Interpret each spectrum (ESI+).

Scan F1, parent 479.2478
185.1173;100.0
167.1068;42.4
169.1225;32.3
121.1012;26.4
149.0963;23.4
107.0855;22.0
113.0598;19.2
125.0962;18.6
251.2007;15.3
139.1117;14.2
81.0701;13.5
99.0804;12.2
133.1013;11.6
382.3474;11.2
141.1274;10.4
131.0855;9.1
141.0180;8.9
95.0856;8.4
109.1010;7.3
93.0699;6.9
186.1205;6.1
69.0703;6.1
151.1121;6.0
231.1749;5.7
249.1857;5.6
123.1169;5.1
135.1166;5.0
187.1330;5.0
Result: Candidate ion formulas, none certain: C22H39O11+, score 0.80. If right, neutral C22H38O11, [M+H]+. Under C22H39O11+: peaks explained: 251.2007 C16H27O2+, 249.1857 C16H25O2+, 231.1749 C16H23O+, 187.1330 C10H19O3+, 185.1173 C10H17O3+, 169.1225 C10H17O2+, 167.1068 C10H15O2+, 151.1121 C10H15O+, 149.0963 C10H13O+, 141.1274 C9H17O+, 141.0180 C6H5O4+, 139.1117 C9H15O+, 135.1166 C10H15+, 133.1013 C10H13+, 131.0855 C10H11+, 125.0962 C8H13O+, 123.1169 C9H15+, 121.1012 C9H13+, 113.0598 C6H9O2+, 109.1010 C8H13+, 107.0855 C8H11+, 99.0804 C6H11O+, 95.0856 C7H11+, 93.0699 C7H9+, 81.0701 C6H9+, 69.0703 C5H9+. Retention 254 s.

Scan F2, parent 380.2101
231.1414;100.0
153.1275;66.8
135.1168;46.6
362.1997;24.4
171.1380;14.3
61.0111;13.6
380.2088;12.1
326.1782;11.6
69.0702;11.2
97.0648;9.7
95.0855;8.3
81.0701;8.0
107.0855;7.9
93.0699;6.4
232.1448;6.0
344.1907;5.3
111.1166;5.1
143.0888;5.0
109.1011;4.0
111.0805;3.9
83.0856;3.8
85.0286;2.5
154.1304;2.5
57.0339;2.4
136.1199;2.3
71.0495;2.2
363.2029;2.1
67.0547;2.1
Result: Tentative composition C17H34NO6S+. Retention 243 s.
Peak formulas, by exact mass: 61.0111 C2H5S+; 69.0702 C5H9+; 81.0701 C6H9+; 93.0699 C7H9+; 95.0855 C7H11+; 97.0648 C6H9O+; 107.0855 C8H11+; 109.1011 C8H13+; 111.1166 C8H15+; 135.1168 C10H15+; 143.0888 C8H15S+; 153.1275 C10H17O+; 171.1380 C10H19O2+; 231.1414 C12H23O2S+ (C5H11NO4 lost); 326.1782 C17H28NO3S+ (3 H2O lost); 362.1997 C17H32NO5S+ (H2O lost); 380.2088 C17H34NO6S+ (precursor)

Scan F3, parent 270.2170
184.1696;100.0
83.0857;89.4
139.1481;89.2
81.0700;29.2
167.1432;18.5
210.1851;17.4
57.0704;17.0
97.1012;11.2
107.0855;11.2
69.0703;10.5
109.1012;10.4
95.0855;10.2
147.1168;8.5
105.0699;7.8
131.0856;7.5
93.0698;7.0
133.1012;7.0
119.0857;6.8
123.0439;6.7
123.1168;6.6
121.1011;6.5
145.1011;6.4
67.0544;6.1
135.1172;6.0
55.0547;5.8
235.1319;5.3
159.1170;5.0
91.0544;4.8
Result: Candidate ion formulas, none certain: C14H28N3O2+, score 0.59. If right, neutral C14H27N3O2, [M+H]+. Under C14H28N3O2+: fragment formulas: 210.1851 C13H24NO+, 184.1696 C11H22NO+, 167.1432 C11H19O+, 159.1170 C12H15+, 147.1168 C11H15+, 145.1011 C11H13+, 139.1481 C10H19+, 135.1172 C10H15+, 133.1012 C10H13+, 131.0856 C10H11+, 123.1168 C9H15+, 123.0439 C7H7O2+, 121.1011 C9H13+, 119.0857 C9H11+, 109.1012 C8H13+, 107.0855 C8H11+, 105.0699 C8H9+, 97.1012 C7H13+, 95.0855 C7H11+, 93.0698 C7H9+, 91.0544 C7H7+, 83.0857 C6H11+, 81.0700 C6H9+, 69.0703 C5H9+, 67.0544 C5H7+, 57.0704 C4H9+, 55.0547 C4H7+. Retention 257 s.

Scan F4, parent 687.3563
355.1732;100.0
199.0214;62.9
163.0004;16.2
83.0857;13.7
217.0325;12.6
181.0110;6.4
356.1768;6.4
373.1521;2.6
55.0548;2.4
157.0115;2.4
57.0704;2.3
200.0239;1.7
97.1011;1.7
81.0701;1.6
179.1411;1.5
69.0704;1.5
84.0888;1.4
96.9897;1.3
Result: Tentative composition C32H56NaO14+. Retention 253 s.
Peak formulas, by exact mass: 83.0857 C6H11+; 163.0004 C6H4NaO4+; 181.0110 C6H6NaO5+; 199.0214 C6H8NaO6+; 217.0325 C6H10NaO7+; 355.1732 C16H28NaO7+

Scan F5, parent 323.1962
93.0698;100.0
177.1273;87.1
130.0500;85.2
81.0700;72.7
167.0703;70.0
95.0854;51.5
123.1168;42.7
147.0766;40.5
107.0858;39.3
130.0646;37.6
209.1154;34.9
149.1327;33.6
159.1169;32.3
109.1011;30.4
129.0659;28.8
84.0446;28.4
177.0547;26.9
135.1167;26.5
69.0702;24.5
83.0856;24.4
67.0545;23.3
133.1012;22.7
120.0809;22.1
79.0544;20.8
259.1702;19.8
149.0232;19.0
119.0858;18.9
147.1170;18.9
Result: Likely formula C17H26N2O4 ([M+H]+, ion C17H27N2O4+). Retention 260 s.
Peak formulas, by exact mass: 67.0545 C5H7+; 69.0702 C5H9+; 79.0544 C6H7+; 81.0700 C6H9+; 83.0856 C6H11+; 84.0446 C4H6NO+; 93.0698 C7H9+; 95.0854 C7H11+; 107.0858 C8H11+; 109.1011 C8H13+; 119.0858 C9H11+; 120.0809 C8H10N+; 123.1168 C9H15+; 129.0659 C5H9N2O2+ (C12H18O2 lost); 130.0500 C5H8NO3+ (C12H19NO lost); 130.0646 C9H8N+ (C8H19NO4 lost); 133.1012 C10H13+ (C7H14N2O4 lost); 135.1167 C10H15+ (C7H12N2O4 lost); 147.0766 C5H11N2O3+ (C12H16O lost); 147.1170 C11H15+ (C6H12N2O4 lost); 149.0232 C8H5O3+ (C9H22N2O lost); 149.1327 C11H17+ (C6H10N2O4 lost); 159.1169 C12H15+ (C5H12N2O4 lost); 167.0703 C9H11O3+ (C8H16N2O lost); 177.0547 C10H9O3+ (C7H18N2O lost); 177.1273 C12H17O+ (C5H10N2O3 lost)

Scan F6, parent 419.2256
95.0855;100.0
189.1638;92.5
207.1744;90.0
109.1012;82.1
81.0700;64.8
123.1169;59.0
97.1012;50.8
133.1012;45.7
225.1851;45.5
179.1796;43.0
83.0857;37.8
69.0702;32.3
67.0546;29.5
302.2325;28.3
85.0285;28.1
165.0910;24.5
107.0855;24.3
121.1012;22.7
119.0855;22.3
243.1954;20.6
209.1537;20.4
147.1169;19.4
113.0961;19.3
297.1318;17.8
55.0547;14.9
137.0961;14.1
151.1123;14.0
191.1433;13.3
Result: Likely formula C20H34O9 ([M+H]+, ion C20H35O9+). Retention 242 s.
Peak formulas, by exact mass: 55.0547 C4H7+; 67.0546 C5H7+; 69.0702 C5H9+; 81.0700 C6H9+; 83.0857 C6H11+; 85.0285 C4H5O2+; 95.0855 C7H11+; 97.1012 C7H13+; 107.0855 C8H11+; 109.1012 C8H13+; 113.0961 C7H13O+; 119.0855 C9H11+; 121.1012 C9H13+; 123.1169 C9H15+; 133.1012 C10H13+; 137.0961 C9H13O+; 147.1169 C11H15+; 151.1123 C10H15O+; 165.0910 C10H13O2+; 179.1796 C13H23+; 189.1638 C14H21+; 191.1433 C13H19O+; 207.1744 C14H23O+; 209.1537 C13H21O2+; 225.1851 C14H25O2+ (C6H10O7 lost); 243.1954 C14H27O3+ (C6H8O6 lost)

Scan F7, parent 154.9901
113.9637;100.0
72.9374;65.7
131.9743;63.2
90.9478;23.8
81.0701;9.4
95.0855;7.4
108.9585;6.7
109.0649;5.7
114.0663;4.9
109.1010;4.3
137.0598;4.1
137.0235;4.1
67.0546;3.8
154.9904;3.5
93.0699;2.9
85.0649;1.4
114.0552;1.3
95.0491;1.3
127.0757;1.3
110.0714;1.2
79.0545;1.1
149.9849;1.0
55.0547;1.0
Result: Likely inorganic or metal-containing ion. Retention 258 s.

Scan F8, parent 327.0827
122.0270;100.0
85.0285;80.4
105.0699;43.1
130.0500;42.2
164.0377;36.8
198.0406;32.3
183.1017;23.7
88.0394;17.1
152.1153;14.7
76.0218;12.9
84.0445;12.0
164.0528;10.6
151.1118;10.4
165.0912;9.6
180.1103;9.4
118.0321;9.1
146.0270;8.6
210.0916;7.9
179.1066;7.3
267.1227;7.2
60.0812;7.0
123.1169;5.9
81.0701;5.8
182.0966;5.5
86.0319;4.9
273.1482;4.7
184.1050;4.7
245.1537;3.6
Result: Tentatively CC(=O)NC(CSC(=S)NCCc1ccccc1)C(=O)O (C14H18N2O3S2, [M+H]+). Retention 251 s.
Peak formulas, by exact mass: 60.0812 C3H10N+; 76.0218 C2H6NS+; 81.0701 C6H9+; 84.0445 C4H6NO+; 85.0285 C4H5O2+; 88.0394 C3H6NO2+; 105.0699 C8H9+; 118.0321 C4H8NOS+; 122.0270 C3H8NO2S+; 123.1169 C9H15+; 130.0500 C5H8NO3+ (C9H11NS2 lost); 146.0270 C5H8NO2S+ (C9H11NOS lost); 151.1118 C10H15O+ (C4H4N2O2S2 lost); 164.0377 C5H10NO3S+ (C9H9NS lost); 164.0528 C9H10NS+ (C5H9NO3S lost); 165.0912 C10H13O2+ (C4H6N2OS2 lost); 179.1066 C11H15O2+ (C3H4N2OS2 lost); 182.0966 C13H12N+ (CH7NO3S2 lost); 183.1017 C10H15O3+ (C4H4N2S2 lost); 198.0406 C9H12NS2+ (C5H7NO3 lost); 210.0916 C14H12NO+ (H7NO2S2 lost)
Chance of each structure for C14H18N2O3S2 [M+H]+: CC(=O)NC(CSC(=S)NCCc1ccccc1)C(=O)O 0.66; none of these 0.34

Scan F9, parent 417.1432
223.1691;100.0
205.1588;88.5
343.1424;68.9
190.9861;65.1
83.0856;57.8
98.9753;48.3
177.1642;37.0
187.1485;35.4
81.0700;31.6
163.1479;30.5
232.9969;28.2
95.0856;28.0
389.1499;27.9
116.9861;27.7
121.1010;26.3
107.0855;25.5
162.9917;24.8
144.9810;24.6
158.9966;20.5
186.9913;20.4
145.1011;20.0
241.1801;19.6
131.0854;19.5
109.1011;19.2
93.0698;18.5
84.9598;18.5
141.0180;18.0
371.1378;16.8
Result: Likely metal adduct ion. Retention 255 s.

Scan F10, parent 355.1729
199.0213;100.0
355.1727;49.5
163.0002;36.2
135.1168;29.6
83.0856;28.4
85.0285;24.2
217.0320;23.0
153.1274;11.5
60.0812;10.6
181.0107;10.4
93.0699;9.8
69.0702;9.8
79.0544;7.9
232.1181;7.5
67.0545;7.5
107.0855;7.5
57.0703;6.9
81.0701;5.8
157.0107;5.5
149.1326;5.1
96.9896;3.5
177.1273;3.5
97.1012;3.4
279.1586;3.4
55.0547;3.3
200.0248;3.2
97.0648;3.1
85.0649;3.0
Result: Tentatively CC1CCC(C(C)C)C(OC2OC(C(=O)O)C(O)C(O)C2O)C1 or a related isomer (C16H28O7, [M+Na]+). Retention 252 s.
Peak formulas, by exact mass: 57.0703 C4H9+; 67.0545 C5H7+; 69.0702 C5H9+; 79.0544 C6H7+; 81.0701 C6H9+; 83.0856 C6H11+; 85.0285 C4H5O2+; 93.0699 C7H9+; 107.0855 C8H11+; 135.1168 C10H15+; 149.1326 C11H17+; 153.1274 C10H17O+; 157.0107 C4H6NaO5+ (C12H22O2 lost); 181.0107 C6H6NaO5+ (C10H22O2 lost); 199.0213 C6H8NaO6+ (C10H20O lost); 217.0320 C6H10NaO7+ (C10H18 lost); 355.1727 C16H28NaO7+ (precursor)
Chance of each structure for C16H28O7 [M+Na]+: CC1CCC(C(C)C)C(OC2OC(C(=O)O)C(O)C(O)C2O)C1 0.55; none of these 0.45

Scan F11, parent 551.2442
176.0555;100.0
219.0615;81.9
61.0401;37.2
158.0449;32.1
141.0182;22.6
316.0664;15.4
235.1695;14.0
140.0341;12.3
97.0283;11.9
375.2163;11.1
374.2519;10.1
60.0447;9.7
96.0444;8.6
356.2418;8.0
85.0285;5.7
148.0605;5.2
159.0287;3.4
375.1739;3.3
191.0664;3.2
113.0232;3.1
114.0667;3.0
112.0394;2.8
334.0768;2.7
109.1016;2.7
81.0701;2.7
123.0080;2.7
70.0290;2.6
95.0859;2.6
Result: Candidate ion formulas, none certain: C23H39N2O13+, score 0.78. Under C23H39N2O13+: assigned ions: 375.2163 C22H31O5+, 356.2418 C19H34NO5+, 316.0664 C12H14NO9+, 235.1695 C15H23O2+, 219.0615 C7H11N2O6+, 176.0555 C6H10NO5+, 158.0449 C6H8NO4+, 148.0605 C5H10NO4+, 141.0182 C6H5O4+, 140.0341 C6H6NO3+, 97.0283 C5H5O2+, 96.0444 C5H6NO+, 85.0285 C4H5O2+, 60.0447 C2H6NO+. Retention 232 s.

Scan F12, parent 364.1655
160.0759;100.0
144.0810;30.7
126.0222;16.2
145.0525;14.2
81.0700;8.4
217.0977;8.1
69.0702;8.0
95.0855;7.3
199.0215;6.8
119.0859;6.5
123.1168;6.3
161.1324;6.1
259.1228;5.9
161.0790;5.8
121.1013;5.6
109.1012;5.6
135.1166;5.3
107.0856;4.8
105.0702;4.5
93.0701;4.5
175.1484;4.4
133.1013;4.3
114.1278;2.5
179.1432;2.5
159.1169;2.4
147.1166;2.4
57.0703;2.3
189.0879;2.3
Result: Likely formula C21H21N3O3 ([M+H]+, ion C21H22N3O3+). Retention 239 s.
Peak formulas, by exact mass: 69.0702 C5H9+; 81.0700 C6H9+; 93.0701 C7H9+; 95.0855 C7H11+; 105.0702 C8H9+; 107.0856 C8H11+; 109.1012 C8H13+; 119.0859 C9H11+; 121.1013 C9H13+; 123.1168 C9H15+; 133.1013 C10H13+; 135.1166 C10H15+; 144.0810 C10H10N+; 145.0525 C9H7NO+•; 160.0759 C10H10NO+; 161.1324 C12H17+; 217.0977 C12H13N2O2+ (C9H9NO lost); 259.1228 C18H15N2+ (C3H7NO3 lost)

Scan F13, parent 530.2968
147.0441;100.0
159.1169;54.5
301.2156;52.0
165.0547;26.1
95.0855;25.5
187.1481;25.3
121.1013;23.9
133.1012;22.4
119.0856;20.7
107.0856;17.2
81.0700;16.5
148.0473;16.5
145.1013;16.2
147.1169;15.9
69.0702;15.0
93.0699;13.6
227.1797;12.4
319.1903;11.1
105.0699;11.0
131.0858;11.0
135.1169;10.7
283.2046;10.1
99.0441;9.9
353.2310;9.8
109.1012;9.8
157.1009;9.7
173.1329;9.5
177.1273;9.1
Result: Tentative composition C26H44NO10+. Retention 242 s.
Peak formulas, by exact mass: 69.0702 C5H9+; 81.0700 C6H9+; 93.0699 C7H9+; 95.0855 C7H11+; 99.0441 C5H7O2+; 105.0699 C8H9+; 107.0856 C8H11+; 109.1012 C8H13+; 119.0856 C9H11+; 121.1013 C9H13+; 131.0858 C10H11+; 133.1012 C10H13+; 135.1169 C10H15+; 145.1013 C11H13+; 147.0441 C9H7O2+; 147.1169 C11H15+; 157.1009 C12H13+; 159.1169 C12H15+; 165.0547 C9H9O3+; 173.1329 C13H17+; 177.1273 C12H17O+; 187.1481 C14H19+; 227.1797 C17H23+; 283.2046 C20H27O+; 301.2156 C20H29O2+; 319.1903 C19H27O4+; 353.2310 C20H33O5+ (C6H11NO5 lost)

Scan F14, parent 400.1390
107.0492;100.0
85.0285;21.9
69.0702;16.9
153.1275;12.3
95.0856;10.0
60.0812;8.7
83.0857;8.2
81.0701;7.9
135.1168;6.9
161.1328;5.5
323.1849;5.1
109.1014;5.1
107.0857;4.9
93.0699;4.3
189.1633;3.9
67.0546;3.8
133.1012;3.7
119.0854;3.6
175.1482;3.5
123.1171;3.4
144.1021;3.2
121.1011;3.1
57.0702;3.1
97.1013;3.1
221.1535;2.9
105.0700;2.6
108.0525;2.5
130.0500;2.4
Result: Candidate ion formulas, none certain: C21H22NO7+, score 0.87. Under C21H22NO7+: main product ions: 161.1328 C12H17+, 135.1168 C10H15+, 109.1014 C8H13+, 107.0857 C8H11+, 107.0492 C7H7O+, 95.0856 C7H11+, 93.0699 C7H9+, 85.0285 C4H5O2+, 83.0857 C6H11+, 81.0701 C6H9+, 69.0702 C5H9+, 60.0812 C3H10N+. Retention 249 s.

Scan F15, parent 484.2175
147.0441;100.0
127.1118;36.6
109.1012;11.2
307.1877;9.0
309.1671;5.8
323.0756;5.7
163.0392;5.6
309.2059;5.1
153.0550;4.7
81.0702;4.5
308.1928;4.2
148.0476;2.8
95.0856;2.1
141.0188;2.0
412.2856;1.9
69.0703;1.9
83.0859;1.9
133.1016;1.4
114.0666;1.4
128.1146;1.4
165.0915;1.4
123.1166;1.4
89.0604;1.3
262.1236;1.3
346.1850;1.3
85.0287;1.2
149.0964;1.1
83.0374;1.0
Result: Tentative composition C23H34NO10+. Retention 249 s.
Peak formulas, by exact mass: 81.0702 C6H9+; 109.1012 C8H13+; 127.1118 C8H15O+; 147.0441 C9H7O2+; 153.0550 C8H9O3+; 163.0392 C9H7O3+; 309.2059 C18H29O4+ (C5H5NO6 lost); 323.0756 C15H15O8+ (C8H19NO2 lost)

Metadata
Sample origin: Homo sapiens
Instrument: Q Exactive
Material: urine
Method: C18 RP-UHPLC, positive mode, Q Exactive
Title: IIN - Seed Urine Data
MassIVE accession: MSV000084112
